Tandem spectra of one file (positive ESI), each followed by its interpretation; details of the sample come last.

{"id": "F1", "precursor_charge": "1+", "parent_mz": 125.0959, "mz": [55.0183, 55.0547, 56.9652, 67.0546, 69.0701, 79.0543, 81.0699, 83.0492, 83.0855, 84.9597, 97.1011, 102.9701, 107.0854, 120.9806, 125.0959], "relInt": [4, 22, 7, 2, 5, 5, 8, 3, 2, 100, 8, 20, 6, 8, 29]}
C8H13O+; most likely C8H12O as [M+H]+. No structure assigned. Some main peaks are unassigned, so the spectrum may be mixed. RT = 4.1 min

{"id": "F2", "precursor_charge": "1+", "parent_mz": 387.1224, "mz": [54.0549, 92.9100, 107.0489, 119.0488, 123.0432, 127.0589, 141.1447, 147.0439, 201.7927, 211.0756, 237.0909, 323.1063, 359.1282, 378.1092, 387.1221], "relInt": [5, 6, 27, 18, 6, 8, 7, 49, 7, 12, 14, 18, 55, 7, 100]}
Tentative composition C24H19O5+. Confidence 0.78. RT = 3.8 min.
Peaks:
387.1221: C24H19O5+ precursor
359.1282: C23H19O4+ (loss of CO)
323.1063: C23H15O2+ (loss of CH2O2 + H2O)
237.0909: C16H13O2+ (loss of C8H6O3)
211.0756: C14H11O2+ (loss of C10H8O3)
147.0439: C9H7O2+
123.0432: C7H7O2+
119.0488: C8H7O+
107.0489: C7H7O+

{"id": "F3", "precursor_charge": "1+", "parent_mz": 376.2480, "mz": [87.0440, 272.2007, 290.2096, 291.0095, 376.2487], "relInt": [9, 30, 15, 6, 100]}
Tentative composition C22H34NO4+. Confidence 0.70. RT = 4.1 min.
Peaks:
376.2487: C22H34NO4+ precursor
272.2007: C18H26NO+ (loss of C4H8O3)
87.0440: C4H7O2+

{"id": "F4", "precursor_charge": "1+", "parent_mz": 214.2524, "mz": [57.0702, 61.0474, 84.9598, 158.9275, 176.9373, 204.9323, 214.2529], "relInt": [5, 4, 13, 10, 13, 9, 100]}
Tentative composition C14H32N+. RT = 5.4 min

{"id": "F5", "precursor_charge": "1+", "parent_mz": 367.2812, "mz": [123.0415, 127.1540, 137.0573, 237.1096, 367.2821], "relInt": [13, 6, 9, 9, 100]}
Tentative composition C20H40NaO4+. This scan alone may not settle the call. Confidence 0.75. RT = 5.5 min.
Peaks:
367.2821: C20H40NaO4+ precursor
137.0573: C6H10NaO2+
123.0415: C5H8NaO2+

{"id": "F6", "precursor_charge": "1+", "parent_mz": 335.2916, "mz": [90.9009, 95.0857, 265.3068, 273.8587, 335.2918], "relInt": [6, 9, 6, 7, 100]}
Tentative composition C20H40NaO2+. RT = 7.1 min

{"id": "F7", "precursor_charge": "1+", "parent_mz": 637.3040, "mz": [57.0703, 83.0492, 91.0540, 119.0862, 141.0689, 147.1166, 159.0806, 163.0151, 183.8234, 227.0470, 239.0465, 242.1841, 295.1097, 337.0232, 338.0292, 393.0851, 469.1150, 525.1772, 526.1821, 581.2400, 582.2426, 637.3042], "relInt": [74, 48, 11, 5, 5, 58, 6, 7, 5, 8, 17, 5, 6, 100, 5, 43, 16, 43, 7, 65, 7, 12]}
Tentative composition C33H51O8P2+. Confidence 0.66. RT = 8.0 min.
Peaks:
637.3042: C33H51O8P2+ precursor
393.0851: C15H23O8P2+
337.0232: C11H15O8P2+
295.1097: C15H20O4P+
239.0465: C11H12O4P+
227.0470: C10H12O4P+
163.0151: C5H8O4P+
159.0806: C11H11O+
147.1166: C11H15+
141.0689: C11H9+
119.0862: C9H11+
91.0540: C7H7+
83.0492: C5H7O+
57.0703: C4H9+
Structure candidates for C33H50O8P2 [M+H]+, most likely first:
CC(C)(C)c1ccc(OP2(=O)OCC3(CO2)COP(=O)(Oc2ccc(C(C)(C)C)cc2C(C)(C)C)OC3)c(C(C)(C)C)c1: 0.49
other: 0.51

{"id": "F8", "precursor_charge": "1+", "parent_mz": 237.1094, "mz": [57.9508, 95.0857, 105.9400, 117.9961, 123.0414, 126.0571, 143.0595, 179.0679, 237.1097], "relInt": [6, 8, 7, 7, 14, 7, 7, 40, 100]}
Tentative composition C11H18NaO4+. Confidence 0.74. RT = 7.4 min.
Peaks:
237.1097: C11H18NaO4+ precursor
179.0679: C8H12NaO3+ (loss of C3H6O)
123.0414: C5H8NaO2+ (loss of C6H10O2)
95.0857: C7H11+ (loss of C4H7NaO4)
Structure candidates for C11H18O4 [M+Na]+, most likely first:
diethyl 2-[(E)-but-2-en-2-yl]propanedioate, CC=C(C)C(C(=O)OCC)C(=O)OCC: 0.12
other: 0.88

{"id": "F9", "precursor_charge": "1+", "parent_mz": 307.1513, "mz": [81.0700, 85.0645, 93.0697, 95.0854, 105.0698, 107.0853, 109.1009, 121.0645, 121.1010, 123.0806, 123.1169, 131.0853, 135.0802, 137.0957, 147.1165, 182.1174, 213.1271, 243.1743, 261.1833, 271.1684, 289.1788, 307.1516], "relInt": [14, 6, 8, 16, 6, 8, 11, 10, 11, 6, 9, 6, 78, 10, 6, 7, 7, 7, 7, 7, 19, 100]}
C15H24NaO5+; most likely C15H24O5 as [M+Na]+. No structure assigned. Confidence 0.79. RT = 4.1 min.
Peaks:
307.1516: C15H24NaO5+ precursor
213.1271: C15H17O+ (loss of H7NaO4)
147.1165: C11H15+ (loss of C4H9NaO5)
137.0957: C9H13O+ (loss of C6H11NaO4)
135.0802: C9H11O+ (loss of C6H13NaO4)
131.0853: C10H11+ (loss of C5H13NaO5)
123.1169: C9H15+ (loss of C6H9NaO5)
123.0806: C8H11O+ (loss of C7H13NaO4)
121.1010: C9H13+ (loss of C6H11NaO5)
121.0645: C8H9O+ (loss of C7H15NaO4)
109.1009: C8H13+ (loss of C7H11NaO5)
107.0853: C8H11+
105.0698: C8H9+
95.0854: C7H11+
93.0697: C7H9+
85.0645: C5H9O+
81.0700: C6H9+

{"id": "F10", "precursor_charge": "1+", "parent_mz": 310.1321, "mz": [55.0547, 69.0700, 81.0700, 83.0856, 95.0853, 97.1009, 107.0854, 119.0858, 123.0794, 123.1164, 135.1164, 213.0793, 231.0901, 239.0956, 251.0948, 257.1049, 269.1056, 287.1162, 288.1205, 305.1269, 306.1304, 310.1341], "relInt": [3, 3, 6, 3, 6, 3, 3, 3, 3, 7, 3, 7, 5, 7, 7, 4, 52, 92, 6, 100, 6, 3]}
Low-mass fragments fit 123.1164 C9H15+, 95.0853 C7H11+, 81.0700 C6H9+. RT = 4.5 min

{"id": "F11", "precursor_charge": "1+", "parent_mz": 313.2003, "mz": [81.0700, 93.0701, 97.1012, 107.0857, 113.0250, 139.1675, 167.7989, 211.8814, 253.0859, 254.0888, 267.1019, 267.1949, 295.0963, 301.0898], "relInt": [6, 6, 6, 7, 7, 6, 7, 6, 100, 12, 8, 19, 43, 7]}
Neutral losses: CH2O2 to 267.1949. Low-mass fragments fit 107.0857 C8H11+, 97.1012 C7H13+, 93.0701 C7H9+, 81.0700 C6H9+. RT = 4.5 min

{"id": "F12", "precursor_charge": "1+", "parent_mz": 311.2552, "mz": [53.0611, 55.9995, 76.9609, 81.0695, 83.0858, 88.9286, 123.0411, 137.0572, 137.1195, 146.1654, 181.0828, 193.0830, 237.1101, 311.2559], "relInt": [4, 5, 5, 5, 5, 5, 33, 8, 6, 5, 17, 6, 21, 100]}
Low-mass fragments fit 146.1654 C7H20N3+, 83.0858 C6H11+, 81.0695 C6H9+. RT = 6.3 min

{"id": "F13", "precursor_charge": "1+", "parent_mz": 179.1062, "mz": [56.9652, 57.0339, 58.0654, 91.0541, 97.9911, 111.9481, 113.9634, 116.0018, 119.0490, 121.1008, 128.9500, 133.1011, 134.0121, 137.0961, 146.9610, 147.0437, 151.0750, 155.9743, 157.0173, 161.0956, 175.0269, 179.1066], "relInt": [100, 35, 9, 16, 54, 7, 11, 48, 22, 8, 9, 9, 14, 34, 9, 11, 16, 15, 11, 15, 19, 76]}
C11H15O2+; most likely C11H14O2 as [M+H]+. No structure assigned. RT = 5.0 min

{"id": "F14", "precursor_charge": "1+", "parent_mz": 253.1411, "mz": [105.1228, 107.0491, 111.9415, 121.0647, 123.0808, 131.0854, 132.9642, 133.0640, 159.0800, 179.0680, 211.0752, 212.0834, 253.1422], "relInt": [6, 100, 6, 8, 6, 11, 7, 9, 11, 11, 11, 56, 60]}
Tentative composition C12H22NaO4+. This scan alone may not settle the call. Confidence 0.61. RT = 4.4 min.
Peaks:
253.1422: C12H22NaO4+ precursor
179.0680: C8H12NaO3+ (loss of C4H10O)
133.0640: C9H9O+ (loss of C3H13NaO3)
131.0854: C10H11+ (loss of C2H11NaO4)
123.0808: C8H11O+ (loss of C4H11NaO3)
121.0647: C8H9O+ (loss of C4H13NaO3)
107.0491: C7H7O+ (loss of C5H15NaO3)

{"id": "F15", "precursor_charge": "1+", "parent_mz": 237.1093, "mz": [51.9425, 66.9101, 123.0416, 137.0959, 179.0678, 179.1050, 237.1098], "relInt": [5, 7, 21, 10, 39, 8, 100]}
C11H18NaO4+; most likely C11H18O4 as [M+Na]+. No structure assigned. Confidence 0.78. RT = 8.4 min.
Peaks:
237.1098: C11H18NaO4+ precursor
179.1050: C9H16NaO2+ (loss of C2H2O2)
179.0678: C8H12NaO3+ (loss of C3H6O)
137.0959: C9H13O+ (loss of C2H5NaO3)
123.0416: C5H8NaO2+ (loss of C6H10O2)

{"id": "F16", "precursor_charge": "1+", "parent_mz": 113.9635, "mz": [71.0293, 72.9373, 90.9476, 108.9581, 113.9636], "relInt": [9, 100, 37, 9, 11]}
Probably not a sample metabolite as such: iron adduct ion, FeC2H4NO+. Confidence 0.97. RT = 6.5 min

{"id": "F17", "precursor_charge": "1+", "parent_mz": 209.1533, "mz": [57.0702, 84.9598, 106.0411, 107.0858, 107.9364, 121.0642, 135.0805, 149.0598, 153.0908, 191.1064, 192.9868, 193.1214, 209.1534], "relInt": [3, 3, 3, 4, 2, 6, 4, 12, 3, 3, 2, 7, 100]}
C13H21O2+; most likely C13H20O2 as [M+H]+. No structure assigned. Confidence 0.85. RT = 5.0 min.
Peaks:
209.1534: C13H21O2+ precursor
193.1214: C12H17O2+ (loss of CH4)
153.0908: C9H13O2+ (loss of C4H8)
135.0805: C9H11O+ (loss of C4H10O)
121.0642: C8H9O+ (loss of C5H12O)
107.0858: C8H11+ (loss of C5H10O2)
106.0411: C7H6O+•
57.0702: C4H9+ (loss of C9H12O2)

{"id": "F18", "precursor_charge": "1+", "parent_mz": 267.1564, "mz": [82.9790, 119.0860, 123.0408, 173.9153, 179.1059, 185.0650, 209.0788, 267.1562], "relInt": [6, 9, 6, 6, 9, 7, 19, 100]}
Tentative composition C13H24NaO4+. This scan alone may not settle the call. Confidence 0.86. RT = 5.4 min.
Peaks:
267.1562: C13H24NaO4+ precursor
209.0788: C9H14NaO4+ (loss of C4H10)
179.1059: C11H15O2+ (loss of C2H9NaO2)
123.0408: C5H8NaO2+ (loss of C8H16O2)
119.0860: C9H11+ (loss of C4H13NaO4)
Structure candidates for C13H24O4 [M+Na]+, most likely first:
5-(2-methylpropanoyloxy)pentyl 2-methylpropanoate, CC(C)C(=O)OCCCCCOC(=O)C(C)C: 0.10
CC(C)C(=O)OCC(C)(C)COC(=O)C(C)C: 0.05
(3-butanoyloxy-2,2-dimethylpropyl) butanoate, CCCC(=O)OCC(C)(C)COC(=O)CCC: 0.03
other: 0.82

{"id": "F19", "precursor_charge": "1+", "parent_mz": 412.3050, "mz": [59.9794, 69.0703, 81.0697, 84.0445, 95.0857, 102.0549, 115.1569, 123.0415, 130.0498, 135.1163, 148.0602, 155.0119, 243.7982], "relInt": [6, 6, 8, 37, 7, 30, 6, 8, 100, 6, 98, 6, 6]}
A weak lead: FA 18:1 amide of glutamic acid, C23H41NO5, [M+H]+. Confidence 0.52. RT = 6.1 min.
Peaks:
148.0602: C5H10NO4+
135.1163: C10H15+
130.0498: C5H8NO3+
102.0549: C4H8NO2+
95.0857: C7H11+
84.0445: C4H6NO+
81.0697: C6H9+
69.0703: C5H9+

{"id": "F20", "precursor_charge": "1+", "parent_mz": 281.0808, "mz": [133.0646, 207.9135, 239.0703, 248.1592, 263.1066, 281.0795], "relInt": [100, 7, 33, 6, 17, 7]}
Composition C17H13O4+; not identified further. This scan alone may not settle the call. Confidence 0.96. RT = 4.2 min.
Peaks:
281.0795: C17H13O4+ precursor
239.0703: C15H11O3+ (loss of C2H2O)
133.0646: C9H9O+ (loss of C8H4O3)

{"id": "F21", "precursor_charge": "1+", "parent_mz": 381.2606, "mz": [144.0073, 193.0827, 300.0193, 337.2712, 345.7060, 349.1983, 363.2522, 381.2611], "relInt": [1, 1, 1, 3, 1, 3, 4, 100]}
Tentative composition C20H38NaO5+. This scan alone may not settle the call. RT = 4.5 min

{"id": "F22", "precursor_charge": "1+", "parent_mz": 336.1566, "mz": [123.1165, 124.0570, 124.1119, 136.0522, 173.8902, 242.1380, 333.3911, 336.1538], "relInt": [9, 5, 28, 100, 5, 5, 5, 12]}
Tentative composition C15H27ClNO5+. Confidence 0.50. RT = 5.3 min.
Peaks:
336.1538: C15H27ClNO5+ precursor
242.1380: C12H20NO4+ (loss of C3H7ClO)
136.0522: C5H11ClNO+
124.1119: C8H14N+
123.1165: C9H15+
Structure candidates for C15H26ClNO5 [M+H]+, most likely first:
CC1(C)CC(OC(=O)CCC(=O)O)CC(C)(C)N1OCCCl (in silico): 0.15
other: 0.85

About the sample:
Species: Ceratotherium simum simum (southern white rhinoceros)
Instrument: Q Exactive
Preparation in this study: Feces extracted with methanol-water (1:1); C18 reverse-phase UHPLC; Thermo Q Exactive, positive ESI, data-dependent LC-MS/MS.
This injection: sex: female; material: feces; extract: methanol-water (1:1); latitude and longitude as deposited: 32.88 N, 117.23 W; method: C18 reverse phase, positive ESI, Q Exactive; health: healthy; setting: zoo
Dataset: SD Zoo - Rhino fecal samples 2019
Tags: Rhino, fecal
Accession: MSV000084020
